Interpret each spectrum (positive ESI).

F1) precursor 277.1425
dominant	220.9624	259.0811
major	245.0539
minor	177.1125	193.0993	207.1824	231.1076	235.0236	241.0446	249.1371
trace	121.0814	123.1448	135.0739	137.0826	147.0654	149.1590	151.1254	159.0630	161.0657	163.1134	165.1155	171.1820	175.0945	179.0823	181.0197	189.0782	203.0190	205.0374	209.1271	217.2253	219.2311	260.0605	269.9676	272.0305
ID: Composition C16H21O4+; not identified further. This scan alone may not settle the call. Some main peaks are unassigned, so the spectrum may be mixed. Elutes at 9.4 min.

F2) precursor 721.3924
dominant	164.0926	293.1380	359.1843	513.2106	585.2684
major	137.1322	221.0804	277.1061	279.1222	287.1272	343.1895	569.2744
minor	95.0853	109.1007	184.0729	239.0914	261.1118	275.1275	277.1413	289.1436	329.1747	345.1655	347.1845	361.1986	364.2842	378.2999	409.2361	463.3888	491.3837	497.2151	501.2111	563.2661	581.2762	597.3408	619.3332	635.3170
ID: By mass alone: 164.0926 C7H10N5+, 137.1322 C10H17+, 109.1007 C8H13+, 95.0853 C7H11+. Elutes at 9.4 min.

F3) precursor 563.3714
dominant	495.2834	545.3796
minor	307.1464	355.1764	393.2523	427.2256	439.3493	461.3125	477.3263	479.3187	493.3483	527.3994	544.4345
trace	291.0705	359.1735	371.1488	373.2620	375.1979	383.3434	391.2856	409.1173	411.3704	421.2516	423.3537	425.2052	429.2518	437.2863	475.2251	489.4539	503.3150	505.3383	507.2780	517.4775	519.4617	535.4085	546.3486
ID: Tentative composition C36H51O5+. This ion alone may not settle the call. Some main peaks are unassigned, so the spectrum may be mixed. Elutes at 9.5 min.

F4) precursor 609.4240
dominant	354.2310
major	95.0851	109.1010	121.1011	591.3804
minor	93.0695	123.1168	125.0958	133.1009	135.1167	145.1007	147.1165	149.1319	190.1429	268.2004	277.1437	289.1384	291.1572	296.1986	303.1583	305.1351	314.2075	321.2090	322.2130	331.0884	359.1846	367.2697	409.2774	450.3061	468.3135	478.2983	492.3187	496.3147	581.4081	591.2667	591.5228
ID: By mass alone: 149.1319 C11H17+, 147.1165 C11H15+, 145.1007 C11H13+, 135.1167 C10H15+, 133.1009 C10H13+, 125.0958 C8H13O+, 123.1168 C9H15+, 121.1011 C9H13+, 109.1010 C8H13+, 95.0851 C7H11+, 93.0695 C7H9+. Elutes at 9.5 min.

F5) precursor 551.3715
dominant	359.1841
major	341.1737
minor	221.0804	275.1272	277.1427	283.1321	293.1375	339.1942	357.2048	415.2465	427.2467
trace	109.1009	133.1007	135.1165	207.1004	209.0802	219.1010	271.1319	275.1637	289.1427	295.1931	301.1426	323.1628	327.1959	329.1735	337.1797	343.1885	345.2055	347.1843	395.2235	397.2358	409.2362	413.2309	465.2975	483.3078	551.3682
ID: Likely formula C35H50O5 ([M+H]+, ion C35H51O5+). Class: Prenol lipids. Estimated probability 0.75. Elutes at 9.5 min.
Fragment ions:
  551.3682 = C35H51O5+ precursor
  427.2467 = C26H35O5+ (loss of C9H16)
  415.2465 = C25H35O5+ (loss of C10H16)
  413.2309 = C25H33O5+ (loss of C10H18)
  397.2358 = C25H33O4+ (loss of C10H18O)
  359.1841 = C21H27O5+ (loss of C14H24)
  357.2048 = C22H29O4+ (loss of C13H22O)
  341.1737 = C21H25O4+
  339.1942 = C22H27O3+
  301.1426 = C18H21O4+
  293.1375 = C16H21O5+
  289.1427 = C17H21O4+
  283.1321 = C18H19O3+
  277.1427 = C16H21O4+
  275.1272 = C16H19O4+
  221.0804 = C12H13O4+
  219.1010 = C13H15O3+

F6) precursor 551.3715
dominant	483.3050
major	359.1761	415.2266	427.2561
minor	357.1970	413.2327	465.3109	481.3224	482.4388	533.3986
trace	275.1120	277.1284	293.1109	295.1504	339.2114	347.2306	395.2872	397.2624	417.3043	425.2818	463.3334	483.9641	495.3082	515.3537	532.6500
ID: Tentative composition C35H51O5+. This scan alone may not settle the call. Some main peaks are unassigned, so the spectrum may be mixed. Elutes at 9.5 min.

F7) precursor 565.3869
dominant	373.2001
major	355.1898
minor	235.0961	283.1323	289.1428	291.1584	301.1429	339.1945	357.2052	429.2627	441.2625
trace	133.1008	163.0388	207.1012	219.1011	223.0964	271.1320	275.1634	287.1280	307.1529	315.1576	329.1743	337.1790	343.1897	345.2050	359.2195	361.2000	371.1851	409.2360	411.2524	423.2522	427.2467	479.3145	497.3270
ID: Tentative composition C36H53O5+. Class: Prenol lipids. Estimated probability 0.88. Elutes at 9.5 min.
Fragment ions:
  441.2625 = C27H37O5+ (loss of C9H16)
  429.2627 = C26H37O5+ (loss of C10H16)
  427.2467 = C26H35O5+ (loss of C10H18)
  423.2522 = C27H35O4+ (loss of C9H18O)
  411.2524 = C26H35O4+ (loss of C10H18O)
  373.2001 = C22H29O5+ (loss of C14H24)
  357.2052 = C22H29O4+
  355.1898 = C22H27O4+
  339.1945 = C22H27O3+
  301.1429 = C18H21O4+
  291.1584 = C17H23O4+
  289.1428 = C17H21O4+
  283.1323 = C18H19O3+
  235.0961 = C13H15O4+
  219.1011 = C13H15O3+

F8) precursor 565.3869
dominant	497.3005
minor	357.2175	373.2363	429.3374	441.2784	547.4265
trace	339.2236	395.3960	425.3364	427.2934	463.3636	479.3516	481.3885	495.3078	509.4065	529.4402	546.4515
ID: Tentative composition C36H53O5+. This scan alone may not settle the call. Some main peaks are unassigned, so the spectrum may be mixed. Elutes at 9.5 min.

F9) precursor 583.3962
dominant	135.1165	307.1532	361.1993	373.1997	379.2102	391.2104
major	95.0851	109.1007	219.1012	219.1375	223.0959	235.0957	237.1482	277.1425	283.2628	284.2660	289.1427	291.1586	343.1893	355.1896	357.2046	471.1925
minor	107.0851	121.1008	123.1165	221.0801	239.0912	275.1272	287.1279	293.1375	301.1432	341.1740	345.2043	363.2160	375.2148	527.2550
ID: Tentative composition C36H55O6+. Estimated probability 0.51. Elutes at 9.5 min.
Fragment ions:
  391.2104 = C22H31O6+ (loss of C14H24)
  379.2102 = C21H31O6+
  375.2148 = C22H31O5+
  373.1997 = C22H29O5+
  363.2160 = C21H31O5+
  361.1993 = C21H29O5+
  357.2046 = C22H29O4+
  355.1896 = C22H27O4+
  345.2043 = C21H29O4+
  343.1893 = C21H27O4+
  341.1740 = C21H25O4+
  307.1532 = C17H23O5+
  301.1432 = C18H21O4+
  293.1375 = C16H21O5+
  291.1586 = C17H23O4+
  289.1427 = C17H21O4+
  287.1279 = C17H19O4+
  283.2628 = C18H35O2+
  277.1425 = C16H21O4+
  275.1272 = C16H19O4+
  239.0912 = C12H15O5+
  237.1482 = C14H21O3+
  235.0957 = C13H15O4+
  223.0959 = C12H15O4+
  221.0801 = C12H13O4+
  219.1375 = C14H19O2+
  219.1012 = C13H15O3+
  135.1165 = C10H15+
  123.1165 = C9H15+
  121.1008 = C9H13+
  109.1007 = C8H13+
  107.0851 = C8H11+
  95.0851 = C7H11+

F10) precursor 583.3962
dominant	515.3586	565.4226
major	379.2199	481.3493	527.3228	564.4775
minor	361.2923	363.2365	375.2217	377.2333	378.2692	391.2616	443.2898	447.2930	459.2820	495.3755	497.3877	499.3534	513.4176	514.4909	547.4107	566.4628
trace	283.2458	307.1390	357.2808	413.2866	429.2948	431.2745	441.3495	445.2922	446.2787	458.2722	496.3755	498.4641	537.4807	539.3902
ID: Tentative composition C36H55O6+. This scan alone may not settle the call. Some main peaks are unassigned, so the spectrum may be mixed. Elutes at 9.5 min.

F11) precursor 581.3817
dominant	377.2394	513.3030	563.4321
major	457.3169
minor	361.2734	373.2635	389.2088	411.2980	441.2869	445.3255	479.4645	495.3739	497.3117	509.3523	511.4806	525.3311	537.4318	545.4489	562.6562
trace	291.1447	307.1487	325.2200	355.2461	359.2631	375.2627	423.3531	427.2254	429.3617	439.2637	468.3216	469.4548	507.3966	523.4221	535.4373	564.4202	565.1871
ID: Tentative composition C36H53O6+. This scan alone may not settle the call. Some main peaks are unassigned, so the spectrum may be mixed. Elutes at 9.6 min.

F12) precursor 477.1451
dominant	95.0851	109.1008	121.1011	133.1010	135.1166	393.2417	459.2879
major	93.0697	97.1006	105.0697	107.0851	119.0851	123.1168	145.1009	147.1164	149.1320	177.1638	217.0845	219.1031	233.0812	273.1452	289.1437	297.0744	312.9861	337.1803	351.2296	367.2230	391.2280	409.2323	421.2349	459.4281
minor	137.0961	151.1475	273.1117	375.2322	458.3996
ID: By mass alone: 151.1475 C11H19+, 149.1320 C11H17+, 147.1164 C11H15+, 145.1009 C11H13+, 137.0961 C9H13O+, 135.1166 C10H15+, 133.1010 C10H13+, 123.1168 C9H15+, 121.1011 C9H13+, 119.0851 C9H11+, 109.1008 C8H13+, 107.0851 C8H11+, 105.0697 C8H9+, 97.1006 C7H13+, 95.0851 C7H11+, 93.0697 C7H9+. Elutes at 9.6 min.

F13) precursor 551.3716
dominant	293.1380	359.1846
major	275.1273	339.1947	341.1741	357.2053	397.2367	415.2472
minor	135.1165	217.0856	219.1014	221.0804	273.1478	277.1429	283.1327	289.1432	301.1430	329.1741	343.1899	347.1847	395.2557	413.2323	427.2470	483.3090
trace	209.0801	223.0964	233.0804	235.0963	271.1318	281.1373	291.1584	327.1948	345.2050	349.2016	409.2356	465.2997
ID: Tentative composition C35H51O5+. Class: Prenol lipids. Estimated probability 0.76. Elutes at 9.6 min.
Fragment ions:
  483.3090 = C30H43O5+ (loss of C5H8)
  427.2470 = C26H35O5+ (loss of C9H16)
  415.2472 = C25H35O5+ (loss of C10H16)
  413.2323 = C25H33O5+ (loss of C10H18)
  409.2356 = C26H33O4+ (loss of C9H18O)
  397.2367 = C25H33O4+ (loss of C10H18O)
  395.2557 = C26H35O3+ (loss of C9H16O2)
  359.1846 = C21H27O5+ (loss of C14H24)
  357.2053 = C22H29O4+ (loss of C13H22O)
  347.1847 = C20H27O5+
  343.1899 = C21H27O4+
  341.1741 = C21H25O4+
  339.1947 = C22H27O3+
  329.1741 = C20H25O4+
  301.1430 = C18H21O4+
  293.1380 = C16H21O5+
  289.1432 = C17H21O4+
  283.1327 = C18H19O3+
  277.1429 = C16H21O4+
  275.1273 = C16H19O4+
  273.1478 = C17H21O3+
  233.0804 = C13H13O4+
  221.0804 = C12H13O4+
  219.1014 = C13H15O3+
  217.0856 = C13H13O3+
  135.1165 = C10H15+

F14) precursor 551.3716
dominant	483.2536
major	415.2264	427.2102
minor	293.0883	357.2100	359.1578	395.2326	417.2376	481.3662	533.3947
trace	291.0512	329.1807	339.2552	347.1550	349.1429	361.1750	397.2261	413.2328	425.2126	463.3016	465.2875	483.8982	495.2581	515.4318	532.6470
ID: Tentative composition C35H51O5+. This scan alone may not settle the call. Some main peaks are unassigned, so the spectrum may be mixed. Elutes at 9.6 min.

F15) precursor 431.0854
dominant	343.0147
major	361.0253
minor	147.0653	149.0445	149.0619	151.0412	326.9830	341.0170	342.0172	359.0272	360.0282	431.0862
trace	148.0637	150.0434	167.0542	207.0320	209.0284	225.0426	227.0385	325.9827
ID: Reads as metal adduct ion. Estimated probability 0.54. Elutes at 9.7 min.

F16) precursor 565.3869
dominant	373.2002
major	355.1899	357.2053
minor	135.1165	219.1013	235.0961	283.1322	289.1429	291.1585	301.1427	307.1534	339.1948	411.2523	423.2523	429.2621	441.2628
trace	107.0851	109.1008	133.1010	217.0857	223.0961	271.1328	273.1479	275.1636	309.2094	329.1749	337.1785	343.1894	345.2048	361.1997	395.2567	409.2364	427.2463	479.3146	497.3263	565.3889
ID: Tentative composition C36H53O5+. Class: Prenol lipids. Estimated probability 0.88. Elutes at 9.7 min.
Fragment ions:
  565.3889 = C36H53O5+ precursor
  497.3263 = C31H45O5+ (loss of C5H8)
  479.3146 = C31H43O4+ (loss of C5H10O)
  441.2628 = C27H37O5+ (loss of C9H16)
  429.2621 = C26H37O5+ (loss of C10H16)
  427.2463 = C26H35O5+ (loss of C10H18)
  423.2523 = C27H35O4+ (loss of C9H18O)
  411.2523 = C26H35O4+ (loss of C10H18O)
  373.2002 = C22H29O5+ (loss of C14H24)
  357.2053 = C22H29O4+
  355.1899 = C22H27O4+
  339.1948 = C22H27O3+
  307.1534 = C17H23O5+
  301.1427 = C18H21O4+
  291.1585 = C17H23O4+
  289.1429 = C17H21O4+
  283.1322 = C18H19O3+
  235.0961 = C13H15O4+
  219.1013 = C13H15O3+
  135.1165 = C10H15+

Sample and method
Source given for the study: soil microbial community
Instrument: LTQ Orbitrap Velos Pro
Time: 180 min after wet-up
Material: arid grassland soil
Method: LC-MS/MS positive mode, reversed-phase lipidomics
Treatment: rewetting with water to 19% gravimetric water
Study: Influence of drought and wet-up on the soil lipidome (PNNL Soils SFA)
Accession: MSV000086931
